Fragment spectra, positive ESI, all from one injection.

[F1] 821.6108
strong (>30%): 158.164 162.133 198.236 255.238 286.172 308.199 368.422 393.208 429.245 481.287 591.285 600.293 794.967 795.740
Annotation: Ion formula probably C48H86O8P+. This scan alone may not settle the call. tR 7.1 min.

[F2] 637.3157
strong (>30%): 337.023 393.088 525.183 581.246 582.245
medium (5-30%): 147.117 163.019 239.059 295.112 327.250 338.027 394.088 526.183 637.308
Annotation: Ion formula probably C33H51O8P2+. tR 6.3 min.
Possible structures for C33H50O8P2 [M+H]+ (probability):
- CC(C)(C)c1ccc(OP2(=O)OCC3(CO2)COP(=O)(Oc2ccc(C(C)(C)C)cc2C(C)(C)C)OC3)c(C(C)(C)C)c1 47%
- other 53%
Annotated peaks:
- 637.308 C33H51O8P2+ (precursor)
- 581.246 C29H43O8P2+ loss of C4H8
- 525.183 C25H35O8P2+
- 393.088 C15H23O8P2+
- 327.250 C19H35O4+
- 147.117 C11H15+

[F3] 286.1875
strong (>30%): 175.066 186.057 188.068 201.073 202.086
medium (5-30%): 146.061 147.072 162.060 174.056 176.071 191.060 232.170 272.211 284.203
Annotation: Reads as calcium adduct ion (CaC17H28N+). This scan alone may not settle the call. tR 6.3 min.

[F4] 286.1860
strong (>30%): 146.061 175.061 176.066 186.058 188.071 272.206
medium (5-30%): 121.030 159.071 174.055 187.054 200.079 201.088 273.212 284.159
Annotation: Reads as calcium adduct ion (CaC17H28N+). This scan alone may not settle the call. tR 6.3 min.

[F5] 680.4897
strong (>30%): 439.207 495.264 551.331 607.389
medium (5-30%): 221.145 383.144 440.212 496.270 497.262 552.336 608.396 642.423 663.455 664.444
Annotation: [M+NH4]+ of C42H63O4P, probably Tris(2,4-di-tert-butylphenyl)phosphate, CC(C)(C)c1ccc(OP(=O)(Oc2ccc(C(C)(C)C)cc2C(C)(C)C)Oc2ccc(C(C)(C)C)cc2C(C)(C)C)c(C(C)(C)C)c1. Likely class: Organic phosphoric acids and derivatives. tR 6.8 min.
Possible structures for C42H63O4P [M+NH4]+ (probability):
- Tris(2,4-di-tert-butylphenyl)phosphate, CC(C)(C)c1ccc(OP(=O)(Oc2ccc(C(C)(C)C)cc2C(C)(C)C)Oc2ccc(C(C)(C)C)cc2C(C)(C)C)c(C(C)(C)C)c1 83%
- other 17%
Annotated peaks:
- 664.444 C41H63NO4P+ loss of CH4
- 663.455 C42H64O4P+ loss of NH3
- 607.389 C38H56O4P+ loss of C4H11N
- 551.331 C34H48O4P+
- 495.264 C30H40O4P+
- 439.207 C26H32O4P+
- 383.144 C22H24O4P+

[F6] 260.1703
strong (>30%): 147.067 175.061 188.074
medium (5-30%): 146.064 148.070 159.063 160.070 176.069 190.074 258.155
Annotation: Reads as calcium adduct ion (CaC15H26N+). This scan alone may not settle the call. tR 7.3 min.

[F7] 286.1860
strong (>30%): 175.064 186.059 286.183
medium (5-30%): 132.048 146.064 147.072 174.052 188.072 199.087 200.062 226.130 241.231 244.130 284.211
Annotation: Reads as calcium adduct ion (CaC15H29NNa+). tR 7.2 min.

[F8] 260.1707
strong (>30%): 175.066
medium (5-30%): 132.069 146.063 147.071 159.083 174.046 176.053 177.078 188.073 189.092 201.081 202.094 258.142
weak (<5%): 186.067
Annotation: Reads as calcium adduct ion (CaC15H26N+). This scan alone may not settle the call. tR 8.5 min.

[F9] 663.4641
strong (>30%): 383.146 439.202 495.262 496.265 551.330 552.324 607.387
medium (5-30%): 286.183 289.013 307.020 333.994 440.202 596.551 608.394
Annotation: [M+H]+ of C42H63O4P, probably Tris(2,4-di-tert-butylphenyl)phosphate, CC(C)(C)c1ccc(OP(=O)(Oc2ccc(C(C)(C)C)cc2C(C)(C)C)Oc2ccc(C(C)(C)C)cc2C(C)(C)C)c(C(C)(C)C)c1. Likely class: Organic phosphoric acids and derivatives. tR 6.5 min.
Possible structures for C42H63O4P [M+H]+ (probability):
- Tris(2,4-di-tert-butylphenyl)phosphate, CC(C)(C)c1ccc(OP(=O)(Oc2ccc(C(C)(C)C)cc2C(C)(C)C)Oc2ccc(C(C)(C)C)cc2C(C)(C)C)c(C(C)(C)C)c1 80%
- other 20%
Annotated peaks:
- 607.387 C38H56O4P+ loss of C4H8
- 551.330 C34H48O4P+
- 495.262 C30H40O4P+
- 439.202 C26H32O4P+

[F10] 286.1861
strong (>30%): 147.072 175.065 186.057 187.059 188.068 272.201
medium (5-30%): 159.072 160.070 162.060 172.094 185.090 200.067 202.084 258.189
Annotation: Reads as calcium adduct ion (CaC17H28N+). This scan alone may not settle the call. tR 6.3 min.

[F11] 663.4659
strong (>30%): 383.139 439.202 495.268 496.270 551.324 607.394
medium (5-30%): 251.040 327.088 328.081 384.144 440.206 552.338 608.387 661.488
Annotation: [M+H]+ of C42H63O4P, probably Tris(2,4-di-tert-butylphenyl)phosphate, CC(C)(C)c1ccc(OP(=O)(Oc2ccc(C(C)(C)C)cc2C(C)(C)C)Oc2ccc(C(C)(C)C)cc2C(C)(C)C)c(C(C)(C)C)c1. Likely class: Organic phosphoric acids and derivatives. tR 6.6 min.
Possible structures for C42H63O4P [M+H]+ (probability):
- Tris(2,4-di-tert-butylphenyl)phosphate, CC(C)(C)c1ccc(OP(=O)(Oc2ccc(C(C)(C)C)cc2C(C)(C)C)Oc2ccc(C(C)(C)C)cc2C(C)(C)C)c(C(C)(C)C)c1 82%
- other 18%
Annotated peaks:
- 607.394 C38H56O4P+ loss of C4H8
- 551.324 C34H48O4P+
- 495.268 C30H40O4P+
- 439.202 C26H32O4P+
- 383.139 C22H24O4P+

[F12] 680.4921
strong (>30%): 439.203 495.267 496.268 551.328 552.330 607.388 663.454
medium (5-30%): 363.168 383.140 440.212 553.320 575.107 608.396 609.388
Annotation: Tentatively Tris(2,4-di-tert-butylphenyl)phosphate, CC(C)(C)c1ccc(OP(=O)(Oc2ccc(C(C)(C)C)cc2C(C)(C)C)Oc2ccc(C(C)(C)C)cc2C(C)(C)C)c(C(C)(C)C)c1 (C42H63O4P, [M+NH4]+). tR 6.9 min.
Possible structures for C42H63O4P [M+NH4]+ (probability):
- Tris(2,4-di-tert-butylphenyl)phosphate, CC(C)(C)c1ccc(OP(=O)(Oc2ccc(C(C)(C)C)cc2C(C)(C)C)Oc2ccc(C(C)(C)C)cc2C(C)(C)C)c(C(C)(C)C)c1 61%
- other 39%
Annotated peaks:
- 663.454 C42H64O4P+ loss of NH3
- 607.388 C38H56O4P+ loss of C4H11N
- 551.328 C34H48O4P+
- 495.267 C30H40O4P+
- 439.203 C26H32O4P+
- 383.140 C22H24O4P+
- 363.168 C20H28O4P+

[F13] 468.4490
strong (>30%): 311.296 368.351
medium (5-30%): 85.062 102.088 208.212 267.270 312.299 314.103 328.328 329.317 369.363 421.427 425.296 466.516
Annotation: [M+H]+ of C29H57NO3; a weak lead is CCCCCCCCCCCCCCCCCC(=O)OCCN1C(C)(C)CC(O)CC1(C)C or something close to it. tR 6.5 min.
Possible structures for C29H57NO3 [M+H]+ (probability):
- CCCCCCCCCCCCCCCCCC(=O)OCCN1C(C)(C)CC(O)CC1(C)C 66%
- other 34%
Annotated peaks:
- 368.351 C23H46NO2+
- 311.296 C20H39O2+
- 267.270 C18H35O+

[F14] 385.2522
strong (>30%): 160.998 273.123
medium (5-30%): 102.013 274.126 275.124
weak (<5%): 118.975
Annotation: Likely formula C19H36N4S2 ([M+H]+, ion C19H37N4S2+). tR 7.1 min.
Possible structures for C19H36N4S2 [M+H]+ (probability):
- 6-(dioctylamino)-1H-1,3,5-triazine-2,4-dithione, CCCCCCCCN(CCCCCCCC)c1nc(=S)[nH]c(=S)[nH]1 10%
- 6-[bis(2-ethylhexyl)amino]-1H-1,3,5-triazine-2,4-dithione, CCCCC(CC)CN(CC(CC)CCCC)c1nc(=S)[nH]c(=S)[nH]1 6%
- other 84%
Annotated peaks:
- 273.123 C11H21N4S2+
- 118.975 C2H3N2S2+

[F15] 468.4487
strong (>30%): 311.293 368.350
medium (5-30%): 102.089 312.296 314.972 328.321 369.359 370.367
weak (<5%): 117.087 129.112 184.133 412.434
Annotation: [M+H]+ of C29H57NO3; a weak lead is CCCCCCCCCCCCCCCCCC(=O)OCCN1C(C)(C)CC(O)CC1(C)C or something close to it. tR 6.4 min.
Possible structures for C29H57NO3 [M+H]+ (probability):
- CCCCCCCCCCCCCCCCCC(=O)OCCN1C(C)(C)CC(O)CC1(C)C 66%
- other 34%
Annotated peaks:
- 370.367 C23H48NO2+ loss of C6H10O
- 368.350 C23H46NO2+
- 328.321 C20H42NO2+
- 311.293 C20H39O2+
- 184.133 C10H18NO2+
- 102.089 C5H12NO+

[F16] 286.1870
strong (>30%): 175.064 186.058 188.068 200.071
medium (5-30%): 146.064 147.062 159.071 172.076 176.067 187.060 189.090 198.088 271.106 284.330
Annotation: Reads as calcium adduct ion (CaC17H28N+). This scan alone may not settle the call. tR 8.4 min.

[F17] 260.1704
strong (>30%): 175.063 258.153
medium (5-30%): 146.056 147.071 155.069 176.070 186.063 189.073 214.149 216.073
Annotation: Reads as calcium adduct ion (CaC15H26N+). This scan alone may not settle the call. tR 8.4 min.

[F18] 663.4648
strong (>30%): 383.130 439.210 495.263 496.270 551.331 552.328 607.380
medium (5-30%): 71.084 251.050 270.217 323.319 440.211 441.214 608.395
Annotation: [M+H]+ of C42H63O4P, probably Tris(2,4-di-tert-butylphenyl)phosphate, CC(C)(C)c1ccc(OP(=O)(Oc2ccc(C(C)(C)C)cc2C(C)(C)C)Oc2ccc(C(C)(C)C)cc2C(C)(C)C)c(C(C)(C)C)c1. Likely class: Organic phosphoric acids and derivatives. tR 7.2 min.
Possible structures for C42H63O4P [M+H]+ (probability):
- Tris(2,4-di-tert-butylphenyl)phosphate, CC(C)(C)c1ccc(OP(=O)(Oc2ccc(C(C)(C)C)cc2C(C)(C)C)Oc2ccc(C(C)(C)C)cc2C(C)(C)C)c(C(C)(C)C)c1 81%
- other 19%
Annotated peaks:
- 551.331 C34H48O4P+
- 495.263 C30H40O4P+
- 71.084 C5H11+

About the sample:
Sample origin: Pseudomonas aeruginosa
Instrument: microTOF LC
Sample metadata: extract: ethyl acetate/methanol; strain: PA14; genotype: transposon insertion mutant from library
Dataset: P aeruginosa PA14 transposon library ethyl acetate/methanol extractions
Tags: proteomics
Repository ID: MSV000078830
